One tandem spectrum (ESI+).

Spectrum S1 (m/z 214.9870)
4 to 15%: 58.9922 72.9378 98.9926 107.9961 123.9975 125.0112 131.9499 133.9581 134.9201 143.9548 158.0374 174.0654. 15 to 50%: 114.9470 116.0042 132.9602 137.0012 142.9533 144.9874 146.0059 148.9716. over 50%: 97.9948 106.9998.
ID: Likely inorganic or metal-containing ion. A better scan would help confirm this. (p = 0.78). Retention time: 2.7 min.

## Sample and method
Acquired on: impact
Time: 72 h
Setting: static 24-well plate, 37 C
Run type: standard
Material: PA mix standards: phenazines, quinolones, homoserine lactones, rhamnolipids
Dataset: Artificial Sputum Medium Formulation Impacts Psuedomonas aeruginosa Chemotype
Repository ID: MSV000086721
